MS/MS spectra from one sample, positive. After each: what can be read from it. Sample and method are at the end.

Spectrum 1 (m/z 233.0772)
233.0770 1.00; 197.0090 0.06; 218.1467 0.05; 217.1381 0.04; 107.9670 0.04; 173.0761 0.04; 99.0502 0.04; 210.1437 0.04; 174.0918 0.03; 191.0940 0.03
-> Tentative composition C11H14NaO4+. This scan alone may not settle the call. RT 7.1 min.

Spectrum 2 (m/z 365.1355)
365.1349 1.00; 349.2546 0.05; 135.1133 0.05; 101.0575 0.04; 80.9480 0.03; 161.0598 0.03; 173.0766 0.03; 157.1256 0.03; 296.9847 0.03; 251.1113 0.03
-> Unknown. RT 7.1 min.

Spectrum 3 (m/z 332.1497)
149.0586 1.00 C9H9O2+ (C9H13NO3 lost); 105.0333 0.16 C7H5O+ benzoyl; 313.2885 0.07; 150.0634 0.06; 147.0799 0.06 C10H11O+ (C8H11NO4 lost); 330.1926 0.04; 162.9978 0.04; 149.1147 0.04; 135.0829 0.03; 299.1044 0.03
-> Likely Diethylene glycol dibenzoate, O=C(OCCOCCOC(=O)c1ccccc1)c1ccccc1 (C18H18O5, [M+NH4]+). This scan alone may not settle the call. RT 7.2 min.
Possible structures for C18H18O5 [M+NH4]+ (probability): Diethylene glycol dibenzoate, O=C(OCCOCCOC(=O)c1ccccc1)c1ccccc1 (0.72); other (0.28)

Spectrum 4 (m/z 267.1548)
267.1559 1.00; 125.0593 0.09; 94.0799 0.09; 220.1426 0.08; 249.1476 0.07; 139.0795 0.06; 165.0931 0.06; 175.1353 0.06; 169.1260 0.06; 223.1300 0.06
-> Tentative composition C13H24NaO4+. This scan alone may not settle the call. RT 7.2 min.

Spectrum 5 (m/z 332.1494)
149.0592 1.00 C9H9O2+ (C9H13NO3 lost); 105.0337 0.11 C7H5O+ benzoyl; 285.2619 0.05; 315.1229 0.05 C18H19O5+ (NH3 lost); 329.0847 0.04; 105.0691 0.04 C8H9+; 151.1477 0.04; 330.1937 0.04; 117.0702 0.04; 166.1182 0.04
-> Likely Diethylene glycol dibenzoate, O=C(OCCOCCOC(=O)c1ccccc1)c1ccccc1 (C18H18O5, [M+NH4]+). This scan alone may not settle the call. RT 7.3 min.
Possible structures for C18H18O5 [M+NH4]+ (probability): Diethylene glycol dibenzoate, O=C(OCCOCCOC(=O)c1ccccc1)c1ccccc1 (0.73); other (0.27)

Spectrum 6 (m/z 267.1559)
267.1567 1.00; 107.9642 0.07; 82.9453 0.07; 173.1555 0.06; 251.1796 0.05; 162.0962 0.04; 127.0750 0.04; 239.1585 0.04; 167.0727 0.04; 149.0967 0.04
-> Tentative composition C13H24NaO4+. This scan alone may not settle the call. RT 7.3 min.

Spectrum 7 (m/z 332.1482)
149.0599 1.00 C9H9O2+ (C9H13NO3 lost); 313.2881 0.11; 105.0335 0.09 C7H5O+ benzoyl; 117.0720 0.09; 149.0874 0.07; 150.0582 0.07; 253.2096 0.06; 207.0162 0.05; 75.0244 0.05; 253.2968 0.04
-> Likely Diethylene glycol dibenzoate, O=C(OCCOCCOC(=O)c1ccccc1)c1ccccc1 (C18H18O5, [M+NH4]+). This scan alone may not settle the call. RT 7.3 min.
Possible structures for C18H18O5 [M+NH4]+ (probability): Diethylene glycol dibenzoate, O=C(OCCOCCOC(=O)c1ccccc1)c1ccccc1 (0.71); other (0.29)

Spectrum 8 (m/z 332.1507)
149.0595 1.00 C9H9O2+ (C9H13NO3 lost); 150.0654 0.11; 239.2342 0.09; 313.2786 0.07; 123.0836 0.04; 109.1042 0.03; 80.9456 0.03; 97.0609 0.03; 248.9630 0.03; 105.0303 0.03
-> Tentative composition C18H22NO5+. This scan alone may not settle the call. RT 7.5 min.
Possible structures for C18H18O5 [M+NH4]+ (probability): Diethylene glycol dibenzoate, O=C(OCCOCCOC(=O)c1ccccc1)c1ccccc1 (0.24); other (0.76)

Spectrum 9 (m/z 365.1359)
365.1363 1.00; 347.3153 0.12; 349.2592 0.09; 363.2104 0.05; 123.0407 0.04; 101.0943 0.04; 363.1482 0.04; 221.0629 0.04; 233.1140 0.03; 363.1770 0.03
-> Not annotated. RT 7.6 min.

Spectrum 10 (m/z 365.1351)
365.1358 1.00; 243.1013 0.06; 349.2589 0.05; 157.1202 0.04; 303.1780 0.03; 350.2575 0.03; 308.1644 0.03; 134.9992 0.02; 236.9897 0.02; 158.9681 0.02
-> Tentative composition C20H22NaO5+. RT 7.8 min.

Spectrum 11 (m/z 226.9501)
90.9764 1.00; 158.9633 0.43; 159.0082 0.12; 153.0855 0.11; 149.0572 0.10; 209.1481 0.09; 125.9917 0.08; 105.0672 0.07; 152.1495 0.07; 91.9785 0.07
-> Reads as inorganic or metal-containing ion. This scan alone may not settle the call. RT 8.5 min.

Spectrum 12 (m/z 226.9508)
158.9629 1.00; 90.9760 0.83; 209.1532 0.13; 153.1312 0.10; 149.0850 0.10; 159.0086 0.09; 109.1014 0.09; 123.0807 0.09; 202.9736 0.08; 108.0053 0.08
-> Reads as inorganic or metal-containing ion. RT 9.3 min.

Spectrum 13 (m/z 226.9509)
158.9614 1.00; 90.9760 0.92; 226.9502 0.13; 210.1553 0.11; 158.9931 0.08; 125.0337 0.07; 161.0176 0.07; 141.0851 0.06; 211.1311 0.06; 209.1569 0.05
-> Probably not a sample metabolite as such: salt cluster ion, C3HO4F3Na3+. This scan alone may not settle the call. RT 9.5 min.

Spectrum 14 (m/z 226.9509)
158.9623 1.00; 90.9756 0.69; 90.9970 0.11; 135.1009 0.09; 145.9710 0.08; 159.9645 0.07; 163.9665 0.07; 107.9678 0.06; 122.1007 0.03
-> Probably not a sample metabolite as such: salt cluster ion, C3HO4F3Na3+. This scan alone may not settle the call. RT 9.5 min.

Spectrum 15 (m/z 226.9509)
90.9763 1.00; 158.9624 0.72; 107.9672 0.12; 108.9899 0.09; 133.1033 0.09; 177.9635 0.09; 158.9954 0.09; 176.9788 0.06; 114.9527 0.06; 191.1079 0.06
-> Probably not a sample metabolite as such: salt cluster ion, C3HO4F3Na3+. This scan alone may not settle the call. RT 9.5 min.

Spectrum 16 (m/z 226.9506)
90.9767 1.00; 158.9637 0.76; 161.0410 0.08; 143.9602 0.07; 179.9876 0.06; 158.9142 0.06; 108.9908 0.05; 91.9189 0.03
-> Probably not a sample metabolite as such: salt cluster ion, C3HO4F3Na3+. RT 9.6 min.

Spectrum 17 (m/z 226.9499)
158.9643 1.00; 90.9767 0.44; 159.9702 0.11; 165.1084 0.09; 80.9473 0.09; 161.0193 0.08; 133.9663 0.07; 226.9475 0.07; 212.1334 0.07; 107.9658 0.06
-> Reads as inorganic or metal-containing ion. RT 9.6 min.

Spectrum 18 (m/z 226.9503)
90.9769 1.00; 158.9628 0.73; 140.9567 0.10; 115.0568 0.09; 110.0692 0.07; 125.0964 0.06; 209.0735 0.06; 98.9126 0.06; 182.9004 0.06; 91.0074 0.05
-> Probably not a sample metabolite as such: salt cluster ion, C3HO4F3Na3+. This scan alone may not settle the call. RT 9.7 min.

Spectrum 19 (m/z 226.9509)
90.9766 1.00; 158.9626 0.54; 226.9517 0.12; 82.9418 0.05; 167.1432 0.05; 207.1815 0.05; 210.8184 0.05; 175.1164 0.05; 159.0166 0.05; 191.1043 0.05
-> Reads as inorganic or metal-containing ion. RT 9.7 min.

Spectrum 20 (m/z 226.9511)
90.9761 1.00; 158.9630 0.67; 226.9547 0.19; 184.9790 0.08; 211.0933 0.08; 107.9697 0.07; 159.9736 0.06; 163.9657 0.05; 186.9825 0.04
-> Reads as inorganic or metal-containing ion. RT 9.7 min.

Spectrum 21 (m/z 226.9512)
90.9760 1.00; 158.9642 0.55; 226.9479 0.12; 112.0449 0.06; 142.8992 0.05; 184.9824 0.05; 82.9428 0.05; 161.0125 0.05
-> Reads as inorganic or metal-containing ion. RT 9.7 min.

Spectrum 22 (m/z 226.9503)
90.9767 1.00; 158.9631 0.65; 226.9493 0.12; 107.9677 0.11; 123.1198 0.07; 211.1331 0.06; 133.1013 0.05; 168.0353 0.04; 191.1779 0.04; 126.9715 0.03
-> Probably not a sample metabolite as such: salt cluster ion, C3H3O6Na4+. RT 9.8 min.

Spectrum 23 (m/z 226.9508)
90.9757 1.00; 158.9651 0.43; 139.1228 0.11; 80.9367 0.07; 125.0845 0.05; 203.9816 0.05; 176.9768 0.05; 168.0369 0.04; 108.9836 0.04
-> Probably not a sample metabolite as such: salt cluster ion, C3HO4F3Na3+. This scan alone may not settle the call. RT 9.8 min.

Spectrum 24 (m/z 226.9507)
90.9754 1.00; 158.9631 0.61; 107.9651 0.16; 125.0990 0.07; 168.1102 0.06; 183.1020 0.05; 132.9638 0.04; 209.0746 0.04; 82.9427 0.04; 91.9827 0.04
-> Probably not a sample metabolite as such: salt cluster ion, C3HO4F3Na3+. This scan alone may not settle the call. RT 9.9 min.

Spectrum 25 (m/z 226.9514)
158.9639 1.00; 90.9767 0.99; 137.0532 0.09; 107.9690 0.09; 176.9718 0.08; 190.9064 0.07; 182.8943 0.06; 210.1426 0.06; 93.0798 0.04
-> Probably not a sample metabolite as such: salt cluster ion, C3HO4F3Na3+. This scan alone may not settle the call. RT 9.9 min.

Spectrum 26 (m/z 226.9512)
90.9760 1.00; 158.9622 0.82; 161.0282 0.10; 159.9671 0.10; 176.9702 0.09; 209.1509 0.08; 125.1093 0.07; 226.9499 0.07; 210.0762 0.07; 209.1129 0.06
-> Reads as inorganic or metal-containing ion. RT 9.9 min.

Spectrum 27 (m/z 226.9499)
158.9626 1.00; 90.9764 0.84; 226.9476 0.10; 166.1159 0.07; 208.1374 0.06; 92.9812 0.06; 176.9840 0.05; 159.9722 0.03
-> Probably not a sample metabolite as such: salt cluster ion, C3HO4F3Na3+. This scan alone may not settle the call. RT 9.9 min.

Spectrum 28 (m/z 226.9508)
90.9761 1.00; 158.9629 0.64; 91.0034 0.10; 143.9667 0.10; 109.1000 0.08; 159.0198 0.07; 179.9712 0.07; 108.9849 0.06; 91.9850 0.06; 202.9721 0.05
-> Probably not a sample metabolite as such: salt cluster ion, C3HO4F3Na3+. RT 9.9 min.

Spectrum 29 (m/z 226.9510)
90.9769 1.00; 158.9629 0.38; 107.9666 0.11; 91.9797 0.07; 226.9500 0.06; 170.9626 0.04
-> Reads as inorganic or metal-containing ion. RT 9.9 min.

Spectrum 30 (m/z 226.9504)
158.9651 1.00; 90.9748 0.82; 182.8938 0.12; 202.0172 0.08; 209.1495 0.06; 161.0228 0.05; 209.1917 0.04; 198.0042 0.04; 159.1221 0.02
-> Probably not a sample metabolite as such: salt cluster ion, C3HO4F3Na3+. This scan alone may not settle the call. RT 10.0 min.

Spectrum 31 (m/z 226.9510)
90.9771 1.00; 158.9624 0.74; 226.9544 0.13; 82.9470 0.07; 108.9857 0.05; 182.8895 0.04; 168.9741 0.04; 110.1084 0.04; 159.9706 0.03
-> Reads as inorganic or metal-containing ion. RT 10.0 min.

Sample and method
Instrument: maXis
Study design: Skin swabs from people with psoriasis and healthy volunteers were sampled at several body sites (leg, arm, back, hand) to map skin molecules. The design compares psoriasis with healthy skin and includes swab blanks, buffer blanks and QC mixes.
Run type: blank
Title: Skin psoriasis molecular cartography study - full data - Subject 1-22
